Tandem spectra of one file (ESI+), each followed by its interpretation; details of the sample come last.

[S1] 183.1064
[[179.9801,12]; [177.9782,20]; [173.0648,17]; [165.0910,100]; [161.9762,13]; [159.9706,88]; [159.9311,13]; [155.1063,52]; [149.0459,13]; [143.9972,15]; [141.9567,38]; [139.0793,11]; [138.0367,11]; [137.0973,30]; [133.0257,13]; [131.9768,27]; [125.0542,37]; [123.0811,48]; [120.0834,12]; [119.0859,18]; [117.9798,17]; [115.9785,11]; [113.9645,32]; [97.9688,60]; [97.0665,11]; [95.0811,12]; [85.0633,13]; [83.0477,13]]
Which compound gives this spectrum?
Reads as inorganic or metal-containing ion. This scan alone may not settle the call. Estimated probability 0.78. tR 88 s.

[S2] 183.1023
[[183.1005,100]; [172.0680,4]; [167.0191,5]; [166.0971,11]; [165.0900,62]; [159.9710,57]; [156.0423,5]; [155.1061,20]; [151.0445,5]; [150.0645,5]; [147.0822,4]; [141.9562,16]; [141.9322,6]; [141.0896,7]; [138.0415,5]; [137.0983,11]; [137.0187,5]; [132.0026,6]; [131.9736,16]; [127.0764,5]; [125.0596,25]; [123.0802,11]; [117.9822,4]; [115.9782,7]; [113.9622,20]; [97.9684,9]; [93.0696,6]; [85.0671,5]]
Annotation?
The ion is C10H15O3+. This scan alone may not settle the call. tR 89 s.

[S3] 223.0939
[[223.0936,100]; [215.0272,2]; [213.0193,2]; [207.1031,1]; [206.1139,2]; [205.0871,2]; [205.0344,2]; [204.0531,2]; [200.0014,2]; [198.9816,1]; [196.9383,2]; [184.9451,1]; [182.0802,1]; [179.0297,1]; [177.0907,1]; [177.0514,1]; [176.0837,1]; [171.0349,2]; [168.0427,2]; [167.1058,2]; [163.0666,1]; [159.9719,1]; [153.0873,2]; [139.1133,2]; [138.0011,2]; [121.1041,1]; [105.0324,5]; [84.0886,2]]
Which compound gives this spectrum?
Tentative composition C10H16NaO4+. This scan alone may not settle the call. tR 91 s.

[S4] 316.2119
[[316.2095,10] C16H30NO5+ precursor; [216.1219,3]; [150.0630,13]; [149.0595,100] C9H9O2+; [149.0222,2]; [105.0326,12] C7H5O+]
What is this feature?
The ion is C16H30NO5+. This scan alone may not settle the call. Estimated probability 0.95. tR 91 s.

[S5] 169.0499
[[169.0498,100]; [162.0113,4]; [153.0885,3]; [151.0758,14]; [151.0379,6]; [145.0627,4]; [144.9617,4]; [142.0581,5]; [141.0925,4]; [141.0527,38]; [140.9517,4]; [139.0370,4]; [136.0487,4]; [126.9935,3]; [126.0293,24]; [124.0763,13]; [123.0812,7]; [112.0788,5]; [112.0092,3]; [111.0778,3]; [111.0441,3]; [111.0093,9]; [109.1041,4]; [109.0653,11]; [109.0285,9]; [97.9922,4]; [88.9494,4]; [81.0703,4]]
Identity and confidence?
Ion C8H9O4+, likely [M+H]+ of C8H8O4; structure open. tR 95 s.

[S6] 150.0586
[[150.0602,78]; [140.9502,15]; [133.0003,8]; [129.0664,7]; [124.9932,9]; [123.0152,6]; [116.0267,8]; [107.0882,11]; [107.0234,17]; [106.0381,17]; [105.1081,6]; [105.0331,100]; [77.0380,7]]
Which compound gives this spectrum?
Tentative composition C5H12NO2S+. This scan alone may not settle the call. tR 101 s.

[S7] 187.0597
[[187.0591,35] C8H11O5+ precursor; [183.0012,6]; [181.9548,14]; [165.9593,4]; [159.9724,5]; [156.0367,9]; [155.0330,100] C7H7O4+; [154.8303,5]; [151.0786,8]; [148.9107,5]; [144.9206,4]; [143.0318,7]; [141.1313,4]; [141.0502,9]; [132.0249,7]; [128.9495,6]; [127.0429,12]; [125.0355,5]; [123.0793,5]; [119.9452,4]; [115.1116,8]; [113.0617,5]; [110.0520,6]; [109.0661,5]; [101.0629,8]; [99.0030,5]; [95.0975,6]; [89.9385,5]]
Identity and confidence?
Ion C8H11O5+, likely [M+H]+ of C8H10O5; structure open. This scan alone may not settle the call. Estimated probability 0.88. tR 101 s.
Candidates for C8H10O5 [M+H]+, with the chance of each: 5,6-dimethoxybenzene-1,2,4-triol, COc1c(O)cc(O)c(O)c1OC (0.07) | 3,6-dimethoxybenzene-1,2,4-triol, COc1cc(O)c(OC)c(O)c1O (in silico) (0.06) | 2,4-dimethoxybenzene-1,3,5-triol, COc1c(O)cc(O)c(OC)c1O (0.03) | 4R-Talactone B, COC(=O)CC1=C(O)C(=O)OC1C (0.03) | something else (0.81)

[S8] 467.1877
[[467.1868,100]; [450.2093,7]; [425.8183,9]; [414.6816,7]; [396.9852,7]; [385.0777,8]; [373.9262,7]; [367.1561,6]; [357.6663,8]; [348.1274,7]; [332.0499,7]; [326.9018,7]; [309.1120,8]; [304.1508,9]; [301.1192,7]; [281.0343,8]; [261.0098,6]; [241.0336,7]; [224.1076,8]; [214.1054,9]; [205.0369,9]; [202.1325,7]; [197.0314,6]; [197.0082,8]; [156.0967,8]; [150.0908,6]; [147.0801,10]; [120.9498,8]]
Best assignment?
Tentative composition C21H32NaO10+. This scan alone may not settle the call. tR 106 s.

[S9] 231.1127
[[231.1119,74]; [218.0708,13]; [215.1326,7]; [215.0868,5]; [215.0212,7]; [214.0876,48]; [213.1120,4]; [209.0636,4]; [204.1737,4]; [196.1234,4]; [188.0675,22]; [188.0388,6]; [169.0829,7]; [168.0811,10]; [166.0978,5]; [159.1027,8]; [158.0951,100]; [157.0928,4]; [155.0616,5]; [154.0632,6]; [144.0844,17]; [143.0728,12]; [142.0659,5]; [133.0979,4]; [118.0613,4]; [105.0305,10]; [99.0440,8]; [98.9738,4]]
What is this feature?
The ion is C13H15N2O2+. tR 107 s.

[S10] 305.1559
[[305.1569,100] C12H26NaO7+ precursor; [288.1297,1]; [284.3226,1]; [283.9947,1]; [279.0681,1]; [278.9480,1]; [258.1940,1]; [252.0873,1]; [232.0702,2]; [230.9713,1]; [220.0625,2]; [217.1257,1]; [211.1398,2]; [209.0455,2]; [207.1003,1]; [195.0550,1]; [192.1034,1]; [189.0325,2]; [177.0905,2] C11H13O2+; [176.0513,2]; [138.0592,2]; [137.0604,17] C8H9O2+; [132.0673,1]; [115.0877,1]; [113.1312,1]; [107.0487,2] C7H7O+; [96.0519,1]; [89.0249,1]]
Identity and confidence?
[M+Na]+ of C12H26O7; a weak lead is Hexaethylene glycol, OCCOCCOCCOCCOCCOCCO or something close to it. Another ion of the same compound would help confirm this. Estimated probability 0.69. tR 108 s.

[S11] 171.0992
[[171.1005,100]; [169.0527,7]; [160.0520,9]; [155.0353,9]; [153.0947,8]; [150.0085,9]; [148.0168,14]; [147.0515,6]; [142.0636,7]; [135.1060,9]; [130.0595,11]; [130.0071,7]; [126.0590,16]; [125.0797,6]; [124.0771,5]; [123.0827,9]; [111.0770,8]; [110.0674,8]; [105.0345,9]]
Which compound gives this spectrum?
Tentative composition C7H16NaO3+. This scan alone may not settle the call. tR 109 s.

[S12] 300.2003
[[298.2066,14]; [283.1758,100] C12H27O7+; [281.1058,7]; [265.1203,8]; [258.0777,8]; [245.0684,7]; [239.9752,7]; [234.1231,8]; [201.0468,8]; [196.1265,15]; [188.0891,13]; [182.0031,7]; [181.1268,9]; [179.0010,7]; [177.1093,21]; [163.1018,8]; [151.0686,6]; [137.0587,12] C8H9O2+; [136.0824,9]; [133.0878,14]; [122.0254,8]; [120.0778,7]; [112.0460,8]; [105.0228,7]; [94.1323,7]; [93.0693,7] C7H9+; [89.0603,30] C4H9O2+; [82.0670,12]]
Which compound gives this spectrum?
[M+NH4]+ of C12H26O7; best candidate, uncertain: Hexaethylene glycol, OCCOCCOCCOCCOCCOCCO. This scan alone may not settle the call. Estimated probability 0.53. tR 109 s.
Candidates for C12H26O7 [M+NH4]+, with the chance of each: Hexaethylene glycol, OCCOCCOCCOCCOCCOCCO (0.53) | something else (0.47)

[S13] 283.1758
[[283.1751,62] C12H27O7+ precursor; [275.0816,16]; [268.0560,12]; [267.1166,11]; [259.0331,9]; [258.9029,8]; [249.1852,7]; [243.9920,8]; [239.1520,8]; [237.0440,8]; [221.0725,8]; [216.0201,7]; [209.0646,8]; [201.0536,8]; [177.1144,17]; [177.0621,12]; [177.0049,11]; [175.0994,8]; [173.9282,9]; [149.0907,9]; [133.0868,100] C6H13O3+; [133.0664,7]; [129.1064,15]; [107.0900,11]; [107.0711,7] C4H11O3+; [105.0316,19]; [100.0721,11]; [89.0593,48] C4H9O2+]
Annotation?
[M+H]+ of C12H26O7; best candidate, uncertain: Hexaethylene glycol, OCCOCCOCCOCCOCCOCCO. This scan alone may not settle the call. Estimated probability 0.54. tR 109 s.
Candidates for C12H26O7 [M+H]+, with the chance of each: Hexaethylene glycol, OCCOCCOCCOCCOCCOCCO (0.54) | something else (0.46)

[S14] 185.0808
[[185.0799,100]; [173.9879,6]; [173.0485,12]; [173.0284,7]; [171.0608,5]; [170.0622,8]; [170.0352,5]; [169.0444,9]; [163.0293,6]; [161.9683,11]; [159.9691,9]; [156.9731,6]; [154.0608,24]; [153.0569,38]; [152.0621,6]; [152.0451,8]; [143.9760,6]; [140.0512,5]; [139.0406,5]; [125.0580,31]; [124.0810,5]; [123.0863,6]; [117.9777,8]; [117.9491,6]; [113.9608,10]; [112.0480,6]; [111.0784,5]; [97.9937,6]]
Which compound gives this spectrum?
The ion is C9H13O4+. tR 110 s.

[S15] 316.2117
[[316.2112,23] C16H30NO5+ precursor; [150.0633,10]; [149.0596,100] C9H9O2+; [123.1177,3]; [105.0342,8] C7H5O+; [102.0910,7] C5H12NO+]
What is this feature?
Tentative composition C16H30NO5+. This scan alone may not settle the call. Estimated probability 0.85. tR 114 s.

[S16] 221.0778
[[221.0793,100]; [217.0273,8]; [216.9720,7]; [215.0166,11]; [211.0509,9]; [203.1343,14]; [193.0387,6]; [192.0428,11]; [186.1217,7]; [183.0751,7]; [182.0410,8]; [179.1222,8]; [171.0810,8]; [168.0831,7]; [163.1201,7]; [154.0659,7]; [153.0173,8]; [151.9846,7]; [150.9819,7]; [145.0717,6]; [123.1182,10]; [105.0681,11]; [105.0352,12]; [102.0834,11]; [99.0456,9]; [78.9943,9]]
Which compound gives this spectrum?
Tentative composition C10H14NaO4+. This scan alone may not settle the call. tR 115 s.

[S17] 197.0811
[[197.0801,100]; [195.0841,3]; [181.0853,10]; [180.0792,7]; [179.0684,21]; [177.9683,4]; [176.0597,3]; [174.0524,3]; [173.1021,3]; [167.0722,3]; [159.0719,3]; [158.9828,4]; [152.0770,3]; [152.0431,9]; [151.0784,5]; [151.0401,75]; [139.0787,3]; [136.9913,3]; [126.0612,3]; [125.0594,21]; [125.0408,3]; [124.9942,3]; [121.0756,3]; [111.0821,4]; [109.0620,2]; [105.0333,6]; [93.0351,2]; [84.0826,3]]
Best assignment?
The ion is C10H13O4+. This scan alone may not settle the call. tR 118 s.

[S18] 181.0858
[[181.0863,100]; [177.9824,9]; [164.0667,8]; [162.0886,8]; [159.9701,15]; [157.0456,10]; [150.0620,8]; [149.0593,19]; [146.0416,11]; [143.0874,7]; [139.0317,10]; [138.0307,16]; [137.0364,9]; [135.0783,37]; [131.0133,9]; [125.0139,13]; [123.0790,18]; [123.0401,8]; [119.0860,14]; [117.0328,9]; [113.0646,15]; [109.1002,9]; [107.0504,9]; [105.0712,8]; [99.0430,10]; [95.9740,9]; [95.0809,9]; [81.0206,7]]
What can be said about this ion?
Ion C10H13O3+, likely [M+H]+ of C10H12O3; structure open. tR 119 s.

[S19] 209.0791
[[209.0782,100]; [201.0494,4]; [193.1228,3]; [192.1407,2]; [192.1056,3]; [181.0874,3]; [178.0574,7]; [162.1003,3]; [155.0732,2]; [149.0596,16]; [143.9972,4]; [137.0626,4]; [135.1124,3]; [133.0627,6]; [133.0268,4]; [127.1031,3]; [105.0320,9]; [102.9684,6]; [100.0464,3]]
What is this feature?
The ion is C9H14NaO4+. This scan alone may not settle the call. tR 121 s.

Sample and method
Organism or sample type: Homo sapiens
Mass spectrometer: maXis
Run details: material: feces
Project: Danone fermentation study
